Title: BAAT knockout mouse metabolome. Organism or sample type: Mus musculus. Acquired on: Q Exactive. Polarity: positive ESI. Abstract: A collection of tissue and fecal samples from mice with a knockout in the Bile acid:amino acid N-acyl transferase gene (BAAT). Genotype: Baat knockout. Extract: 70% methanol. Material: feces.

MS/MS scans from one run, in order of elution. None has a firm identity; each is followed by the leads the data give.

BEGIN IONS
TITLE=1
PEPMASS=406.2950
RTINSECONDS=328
55.0543 7 C4H7+
81.0698 10 C6H9+
93.0698 14 C7H9+
95.0855 15 C7H11+
101.0596 7 C5H9O2+
105.0698 12 C8H9+
107.0855 11 C8H11+
119.0854 13 C9H11+
121.1011 7
133.1011 11 C10H13+
143.0853 7 C11H11+
145.1013 11 C11H13+
147.1167 8 C11H15+
157.1016 9 C12H13+
159.1165 12 C12H15+
171.1166 7 C13H15+
183.1167 9 C14H15+
185.1326 7 C14H17+
197.1330 9 C15H17+
211.1479 8 C16H19+ loss of C8H21NO4
335.2368 18 C24H31O+ loss of H9NO3
351.2310 8
352.2330 13
353.2472 51 C24H33O2+ loss of 2 H2O + NH3
369.2411 9
370.2422 12
371.2574 100 C24H35O3+ loss of H2O + NH3
388.2539 7
END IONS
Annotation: Ion C24H40NO4+, likely [M+NH4]+ of C24H36O4; structure open. Likely class: Steroids and steroid derivatives. (p = 0.84).
Chance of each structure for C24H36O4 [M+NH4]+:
0.30 3,12-Diketocholanic acid, CC(CCC(=O)O)C1CCC2C3CCC4CC(=O)CCC4(C)C3CC(=O)C12C
0.08 3,7-Diketocholanic acid, CC(CCC(=O)O)C1CCC2C3C(=O)CC4CC(=O)CCC4(C)C3CCC12C
0.62 other

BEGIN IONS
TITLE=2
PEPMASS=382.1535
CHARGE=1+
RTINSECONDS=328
57.0337 3
69.0698 6 C5H9+ (piece *CC=C(C)C)
134.0462 8 C5H4N5+
165.0234 4
182.0494 100 C6H8N5S+
194.0495 23 C7H8N5S+ loss of C9H16O4
250.1118 63 C11H16N5S+ (piece *n1cnc2c(NCC=C(C)C)nc(SC)nc21)
382.1539 52 C16H24N5O4S+ precursor
END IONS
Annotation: Likely CSc1nc(NCC=C(C)C)c2ncn(C3OC(CO)C(O)C3O)c2n1 (C16H23N5O4S, [M+H]+). Likely class: Purine nucleosides. (p = 0.78).
Chance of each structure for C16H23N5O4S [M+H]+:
0.78 CSc1nc(NCC=C(C)C)c2ncn(C3OC(CO)C(O)C3O)c2n1
0.22 other

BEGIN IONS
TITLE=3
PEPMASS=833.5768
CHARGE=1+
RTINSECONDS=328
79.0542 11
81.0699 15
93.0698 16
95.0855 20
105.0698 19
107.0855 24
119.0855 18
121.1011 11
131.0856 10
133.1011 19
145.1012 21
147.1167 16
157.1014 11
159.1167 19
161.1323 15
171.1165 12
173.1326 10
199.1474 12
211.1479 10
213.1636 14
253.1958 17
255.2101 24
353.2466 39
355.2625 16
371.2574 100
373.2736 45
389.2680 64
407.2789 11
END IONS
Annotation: Small ions: 173.1326 C13H17+, 171.1165 C13H15+, 161.1323 C12H17+, 159.1167 C12H15+, 157.1014 C12H13+, 147.1167 C11H15+, 145.1012 C11H13+, 133.1011 C10H13+, 131.0856 C10H11+, 119.0855 C9H11+, 107.0855 C8H11+, 105.0698 C8H9+, 95.0855 C7H11+, 93.0698 C7H9+, 81.0699 C6H9+, 79.0542 C6H7+. Formula: undetermined. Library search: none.

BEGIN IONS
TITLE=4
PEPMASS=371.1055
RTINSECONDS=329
70.0651 13 C4H8N+
79.0540 4
81.0698 6 C6H9+
93.0697 7 C7H9+
95.0853 6 C7H11+
105.0697 7 C8H9+
107.0855 7 C8H11+
116.0705 14 C5H10NO2+
119.0856 6 C9H11+
121.1012 4
131.0855 6 C10H11+
133.1011 5 C10H13+
145.1011 6 C11H13+
147.1168 4
157.1012 5 C12H13+
159.1165 6 C12H15+
171.1164 4 C13H15+ loss of C6H4N2O4S
173.1324 4
182.0598 9 C12H8NO+ loss of C7H11NO3S
194.0600 5 C13H8NO+ loss of C6H11NO3S
199.1483 4
213.1636 4
228.0474 100 C13H10NOS+ loss of C6H9NO3
255.2102 4
256.0421 9 C14H10NO2S+ loss of C5H9NO2
274.0528 13 C14H12NO3S+ loss of C5H7NO
353.2462 10
371.1050 17 C19H19N2O4S+ precursor
END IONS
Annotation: Best ion formula, uncertain: C19H19N2O4S+. Likely class: Carboxylic acids and derivatives. (p = 0.75)

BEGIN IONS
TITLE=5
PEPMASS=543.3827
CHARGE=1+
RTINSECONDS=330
81.0696 13 C6H9+
93.0698 11 C7H9+
95.0857 12 C7H11+
98.0599 37 C5H8NO+
100.0754 11 C5H10NO+
105.0698 11 C8H9+
107.0853 13 C8H11+
108.0477 100 C3H10NOS+
119.0855 12 C9H11+
133.1013 8 C10H13+
157.1011 12 C12H13+
159.1168 10 C12H15+
171.1166 8 C13H15+
183.1166 8 C14H15+
185.1327 11 C14H17+
199.1478 9 C15H19+
209.1328 21 C16H17+
213.1634 10 C16H21+
227.1426 10 C16H19O+
295.2415 11 C22H31+
319.2415 30 C16H35N2O2S+
337.2519 48 C16H37N2O3S+
380.2938 70 C26H38NO+ loss of C3H17NO4S
398.3037 27 C26H40NO2+ loss of C3H15NO3S
444.2925 76 C27H42NO2S+ loss of C2H13NO3
462.3030 67 C27H44NO3S+ loss of C2H11NO2
480.3131 49 C27H46NO4S+ loss of C2H9NO
498.3238 57 C27H48NO5S+ loss of C2H7N
END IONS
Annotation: Ion C29H55N2O5S+, likely [M+NH4]+ of C29H51NO5S; structure open. Likely class: Steroids and steroid derivatives. (p = 0.71)

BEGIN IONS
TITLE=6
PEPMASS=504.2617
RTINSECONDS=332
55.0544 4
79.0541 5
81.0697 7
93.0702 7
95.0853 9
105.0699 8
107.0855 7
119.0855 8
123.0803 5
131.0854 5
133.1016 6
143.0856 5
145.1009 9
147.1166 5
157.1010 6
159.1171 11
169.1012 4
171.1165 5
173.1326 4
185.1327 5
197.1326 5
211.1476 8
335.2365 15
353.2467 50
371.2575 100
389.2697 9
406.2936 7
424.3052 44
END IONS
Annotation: Ion formula C24H42NO8S+; adduct and structure open.

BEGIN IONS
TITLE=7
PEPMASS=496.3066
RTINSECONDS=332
67.0542 17 C5H7+
75.0262 100 C3H7S+
81.0697 27 C6H9+
92.0526 17 C3H10NS+
93.0697 22 C7H9+
95.0854 20 C7H11+
98.0599 25 C5H8NO+
105.0698 19 C8H9+
107.0854 21 C8H11+
108.0478 52 C3H10NOS+
119.0854 23 C9H11+
124.0426 90 C3H10NO2S+
143.0854 22 C11H11+
145.1013 27 C11H13+
157.1012 19 C12H13+
159.1169 18 C12H15+
209.1319 31 C16H17+
213.1634 16 C16H21+
335.2356 19 C24H31O+ loss of C3H15NO4S
337.2518 22 C24H33O+ loss of C3H13NO4S
351.2305 17 C24H31O2+ loss of C3H15NO3S
378.2780 22 C26H36NO+ loss of CH10O4S
396.2901 22 C26H38NO2+ loss of CH8O3S
414.3010 21 C26H40NO3+ loss of CH6O2S
442.2813 31
460.2869 61 C27H42NO3S+ loss of 2 H2O
478.2990 89 C27H44NO4S+ loss of H2O
496.3091 76 C27H46NO5S+ precursor
END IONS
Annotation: Best ion formula, uncertain: C27H46NO5S+. Likely class: Steroids and steroid derivatives. (p = 0.75).
Chance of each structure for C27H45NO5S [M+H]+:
0.32 CC(CCC(=O)NCCS(C)=O)C1CCC2C3C(=O)CC4CC(O)CCC4(C)C3CC(O)C12C
0.68 other

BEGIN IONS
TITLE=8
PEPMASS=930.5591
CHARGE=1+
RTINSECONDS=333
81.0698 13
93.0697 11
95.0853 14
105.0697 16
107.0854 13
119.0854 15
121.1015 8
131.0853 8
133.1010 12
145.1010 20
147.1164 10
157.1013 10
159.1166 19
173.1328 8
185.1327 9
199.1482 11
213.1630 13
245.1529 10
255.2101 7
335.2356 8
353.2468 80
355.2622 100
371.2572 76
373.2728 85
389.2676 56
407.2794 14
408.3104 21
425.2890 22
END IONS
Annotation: Small ions: 173.1328 C13H17+, 159.1166 C12H15+, 157.1013 C12H13+, 147.1164 C11H15+, 145.1010 C11H13+, 133.1010 C10H13+, 131.0853 C10H11+, 119.0854 C9H11+, 107.0854 C8H11+, 105.0697 C8H9+, 95.0853 C7H11+, 93.0697 C7H9+, 81.0698 C6H9+. Formula: undetermined. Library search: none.

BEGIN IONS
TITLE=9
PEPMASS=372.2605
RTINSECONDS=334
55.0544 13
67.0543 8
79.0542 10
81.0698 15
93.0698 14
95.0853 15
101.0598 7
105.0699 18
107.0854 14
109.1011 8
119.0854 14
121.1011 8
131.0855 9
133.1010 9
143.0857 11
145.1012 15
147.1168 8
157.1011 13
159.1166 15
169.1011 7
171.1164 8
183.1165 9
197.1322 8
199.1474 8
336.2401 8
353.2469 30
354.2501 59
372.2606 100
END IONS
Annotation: Ion formula C24H35O3+; adduct and structure open. Likely class: Steroids and steroid derivatives. The selected precursor is its M+1 isotope peak. (p = 0.98)

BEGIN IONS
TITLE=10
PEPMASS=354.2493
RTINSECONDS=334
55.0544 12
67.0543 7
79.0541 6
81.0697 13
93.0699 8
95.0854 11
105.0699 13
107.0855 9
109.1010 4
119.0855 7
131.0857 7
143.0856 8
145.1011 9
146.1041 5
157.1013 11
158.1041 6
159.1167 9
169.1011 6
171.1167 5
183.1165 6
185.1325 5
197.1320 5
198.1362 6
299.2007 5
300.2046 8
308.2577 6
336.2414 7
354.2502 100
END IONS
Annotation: Ion C24H33O2+, likely [M+H-2H2O]+ of C24H36O4; structure open. The selected precursor is its M+1 isotope peak. (p = 0.72)

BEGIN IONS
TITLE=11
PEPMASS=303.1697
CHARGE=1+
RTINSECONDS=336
81.0697 3
108.0807 3 C7H10N+ loss of C10H13NO3
120.0809 8 C8H10N+ loss of C9H13NO3
121.0886 4
124.0756 19 C7H10NO+ loss of C10H13NO2
134.0961 2
138.0912 6 C8H12NO+ loss of C9H11NO2
148.0755 7 C9H10NO+ loss of C8H13NO2
162.0909 2
166.0863 9 C9H12NO2+ loss of C8H11NO
174.0909 2
180.1017 37 C10H14NO2+ loss of C7H9NO
198.1274 3
199.0861 2
213.1014 5 C13H13N2O+ loss of C4H10O2
214.1084 4
215.1173 11 C13H15N2O+ loss of C4H8O2
215.1527 5
226.1221 6 C15H16NO+ loss of C2H7NO2
227.1175 4 C14H15N2O+ loss of C3H8O2
228.1250 8 C14H16N2O+•
229.1325 5 C14H17N2O+ loss of C3H6O2
230.1412 5
243.1489 71 C15H19N2O+ loss of C2H4O2
244.1528 8
285.1579 3
288.1434 5
303.1693 100 C17H23N2O3+ precursor
END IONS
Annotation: [M+H]+ of C17H22N2O3; a weak lead is CCC1=C(C)C(=O)NC1=Cc1[nH]c(C)c(CCC(=O)O)c1C or something close to it. (p = 0.51).
Chance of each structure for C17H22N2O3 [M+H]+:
0.36 CCC1=C(C)C(=O)NC1=Cc1[nH]c(C)c(CCC(=O)O)c1C
0.03 CCC1=C(CC)C(=Cc2[nH]cc(CCC(=O)O)c2C)NC1=O
0.61 other

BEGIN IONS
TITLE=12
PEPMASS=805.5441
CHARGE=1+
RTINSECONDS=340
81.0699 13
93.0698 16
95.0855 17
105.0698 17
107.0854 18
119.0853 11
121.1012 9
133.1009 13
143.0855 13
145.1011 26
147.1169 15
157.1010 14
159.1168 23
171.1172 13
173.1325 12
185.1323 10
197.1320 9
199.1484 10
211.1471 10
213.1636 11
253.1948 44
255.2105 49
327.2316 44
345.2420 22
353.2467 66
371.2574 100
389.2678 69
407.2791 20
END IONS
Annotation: Small ions: 173.1325 C13H17+, 171.1172 C13H15+, 159.1168 C12H15+, 157.1010 C12H13+, 147.1169 C11H15+, 145.1011 C11H13+, 143.0855 C11H11+, 133.1009 C10H13+, 119.0853 C9H11+, 107.0854 C8H11+, 105.0698 C8H9+, 95.0855 C7H11+, 93.0698 C7H9+, 81.0699 C6H9+. Formula: undetermined. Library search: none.

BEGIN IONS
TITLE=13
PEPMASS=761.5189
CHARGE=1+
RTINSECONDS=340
81.0698 5 C6H9+
93.0698 5 C7H9+
95.0854 4 C7H11+
105.0699 6 C8H9+
107.0855 8 C8H11+
119.0855 5 C9H11+
121.1011 4
131.0854 4
133.1013 5 C10H13+
143.0854 9 C11H11+
145.1011 14 C11H13+
147.1168 5 C11H15+
157.1012 6 C12H13+
159.1167 13 C12H15+
171.1168 10 C13H15+
173.1323 4 C13H17+
185.1324 5 C14H17+
197.1326 4
217.1221 5 C14H17O2+
239.1792 6 C18H23+
253.1948 59 C19H25+
254.2017 6
281.2257 4 C21H29+
309.2207 5 C22H29O+
327.2315 100 C22H31O2+
328.2346 4
345.2418 61 C22H33O3+
363.2527 7 C22H35O4+
END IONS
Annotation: Best ion formula, uncertain: C44H73O10+. (p = 0.75).
Chance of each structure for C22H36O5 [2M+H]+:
0.30 Bisnorcholic acid, CC(C(=O)O)C1CCC2C3C(O)CC4CC(O)CCC4(C)C3CC(O)C12C
0.13 Dinoravicholic acid, CC(C(=O)O)C1C(O)CC2C3C(O)CC4CC(O)CCC4(C)C3CCC21C
0.04 Dinorhyocholic acid, CC(C(=O)O)C1CCC2C3C(O)C(O)C4CC(O)CCC4(C)C3CCC12C
0.53 other

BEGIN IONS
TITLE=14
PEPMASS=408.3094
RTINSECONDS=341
67.0542 9 C5H7+
79.0541 9 C6H7+
81.0698 19 C6H9+
93.0698 18 C7H9+
95.0855 19 C7H11+
100.0756 9
105.0698 21 C8H9+
107.0854 24 C8H11+
109.1012 9 C8H13+
119.0856 19 C9H11+
121.1011 11
131.0856 15 C10H11+
133.1012 13 C10H13+
145.1012 18 C11H13+
147.1169 12 C11H15+
157.1009 13 C12H13+
159.1168 21 C12H15+
171.1163 8 C13H15+
185.1331 10 C14H17+
199.1484 11 C15H19+
209.1324 9 C16H17+ loss of C8H25NO4
213.1637 19 C16H21+ loss of C8H21NO4
227.1422 9
319.2421 10 C24H31+ loss of H11NO4
337.2519 28 C24H33O+ loss of H9NO3
354.2815 31
355.2626 100 C24H35O2+ loss of 2 H2O + NH3
373.2733 44 C24H37O3+ loss of H2O + NH3
END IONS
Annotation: [M+NH4]+ of C24H38O4; a weak lead is 7alpha-hydroxy-3-oxo-5beta-cholan-24-oate, CC(CCC(=O)O)C1CCC2C3C(O)CC4CC(=O)CCC4(C)C3CCC12C or something close to it. Likely class: Steroids and steroid derivatives. (p = 0.66).
Chance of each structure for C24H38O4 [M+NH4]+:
0.30 Apocholic acid, CC(CCC(=O)O)C1CCC2=C3CCC4CC(O)CCC4(C)C3CC(O)C21C
0.12 7alpha-hydroxy-3-oxo-5beta-cholan-24-oate, CC(CCC(=O)O)C1CCC2C3C(O)CC4CC(=O)CCC4(C)C3CCC12C
0.58 other

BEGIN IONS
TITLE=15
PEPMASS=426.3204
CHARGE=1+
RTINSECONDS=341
55.0545 17 C4H7+
67.0542 15 C5H7+
75.0264 47
79.0541 17 C6H7+
81.0697 32 C6H9+
91.0543 17 C7H7+
93.0698 23 C7H9+
95.0854 25 C7H11+
105.0698 23 C8H9+
107.0855 23 C8H11+
109.1012 12 C8H13+
119.0854 19 C9H11+
121.1008 12
133.1012 18 C10H13+
143.0853 11 C11H11+
145.1011 19 C11H13+
147.1166 17 C11H15+
157.1011 16 C12H13+
159.1169 21 C12H15+
171.1166 14 C13H15+
183.1170 11 C14H15+
209.1329 15 C16H17+
277.2169 14 C18H29O2+ loss of C6H15NO3
335.2370 20
355.2619 100 C24H35O2+ loss of H9NO3
372.2585 31
373.2737 55 C24H37O3+ loss of 2 H2O + NH3
426.3258 19 C24H44NO5+ precursor
END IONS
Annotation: Tentatively cholic acid, CC(CCC(=O)O)C1CCC2C3C(O)CC4CC(O)CCC4(C)C3CC(O)C12C (C24H40O5, [M+NH4]+). Likely class: Steroids and steroid derivatives. (p = 0.54).
Chance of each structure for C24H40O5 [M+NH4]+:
0.54 cholic acid, CC(CCC(=O)O)C1CCC2C3C(O)CC4CC(O)CCC4(C)C3CC(O)C12C
0.07 Muricholic acid, CC(CCC(=O)O)C1CCC2C3C(O)C(O)C4CC(O)CCC4(C)C3CCC12C
0.39 other

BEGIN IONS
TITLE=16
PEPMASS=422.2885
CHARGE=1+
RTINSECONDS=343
55.0544 11 C4H7+
67.0542 13 C5H7+
79.0541 8 C6H7+
81.0698 13 C6H9+
93.0698 13 C7H9+
95.0855 11 C7H11+
97.1009 8 C7H13+
105.0697 11 C8H9+
107.0854 12 C8H11+
110.0600 95
119.0856 12 C9H11+
133.1012 9 C10H13+
145.1012 11 C11H13+
157.1009 13 C12H13+
159.1168 7 C12H15+
171.1168 7 C13H15+
189.1121 7 C9H17O4+
197.1324 7 C15H17+
209.1324 8 C16H17+
227.1434 11 C16H19O+ loss of C8H21NO4
243.1378 14
323.2357 7 C23H31O+ loss of CH9NO4
333.2211 12 C24H29O+ loss of H11NO4
351.2311 42 C24H31O2+ loss of H9NO3
369.2416 100 C24H33O3+ loss of 2 H2O + NH3
387.2523 54 C24H35O4+ loss of H2O + NH3
405.2617 8 C24H37O5+ loss of NH3
422.2903 27 C24H40NO5+ precursor
END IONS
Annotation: Best ion formula, uncertain: C24H40NO5+. A better scan would help confirm this. (p = 0.78)

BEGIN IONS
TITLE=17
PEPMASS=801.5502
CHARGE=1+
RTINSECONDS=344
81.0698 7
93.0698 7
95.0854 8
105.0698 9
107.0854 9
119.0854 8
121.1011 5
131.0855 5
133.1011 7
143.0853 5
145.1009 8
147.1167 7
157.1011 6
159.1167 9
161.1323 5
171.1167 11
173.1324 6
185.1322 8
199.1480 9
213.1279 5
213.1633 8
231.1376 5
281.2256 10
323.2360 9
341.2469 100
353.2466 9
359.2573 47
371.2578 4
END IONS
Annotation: Small ions: 173.1324 C13H17+, 171.1167 C13H15+, 159.1167 C12H15+, 157.1011 C12H13+, 147.1167 C11H15+, 145.1009 C11H13+, 133.1011 C10H13+, 131.0855 C10H11+, 119.0854 C9H11+, 107.0854 C8H11+, 105.0698 C8H9+, 95.0854 C7H11+, 93.0698 C7H9+, 81.0698 C6H9+. Formula: undetermined. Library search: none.

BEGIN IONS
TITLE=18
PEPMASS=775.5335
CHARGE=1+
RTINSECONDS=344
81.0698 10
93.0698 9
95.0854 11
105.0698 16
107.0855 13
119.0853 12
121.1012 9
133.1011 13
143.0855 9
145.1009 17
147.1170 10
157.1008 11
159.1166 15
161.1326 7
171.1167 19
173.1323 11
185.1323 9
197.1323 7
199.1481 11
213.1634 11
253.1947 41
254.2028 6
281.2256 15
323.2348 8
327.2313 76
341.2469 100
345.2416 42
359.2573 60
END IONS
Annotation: Small ions: 173.1323 C13H17+, 171.1167 C13H15+, 161.1326 C12H17+, 159.1166 C12H15+, 157.1008 C12H13+, 147.1170 C11H15+, 145.1009 C11H13+, 143.0855 C11H11+, 133.1011 C10H13+, 119.0853 C9H11+, 107.0855 C8H11+, 105.0698 C8H9+, 95.0854 C7H11+, 93.0698 C7H9+, 81.0698 C6H9+. Formula: undetermined. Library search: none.

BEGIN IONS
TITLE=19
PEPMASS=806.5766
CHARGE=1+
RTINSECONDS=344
81.0696 5 C6H9+
93.0699 6 C7H9+
95.0854 4 C7H11+
105.0699 6 C8H9+
107.0854 7 C8H11+
119.0853 7 C9H11+
121.1011 4
133.1009 6 C10H13+
145.1012 5 C11H13+
147.1165 7 C11H15+
159.1169 8 C12H15+
171.1166 10 C13H15+
173.1325 5 C13H17+
185.1323 6 C14H17+
187.1481 5 C14H19+
197.1321 4
199.1476 7 C15H19+
213.1283 4
213.1631 9 C16H21+
231.1376 5 C15H19O2+
281.2258 9 C21H29+
305.2271 4
323.2360 10 C23H31O+
341.2469 100 C23H33O2+
342.2494 4
359.2574 59 C23H35O3+
377.2680 17 C23H37O4+
412.3051 25 C23H42NO5+
END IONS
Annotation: Best ion formula, uncertain: C46H80NO10+. Another ion of the same compound would help confirm this. (p = 0.51)
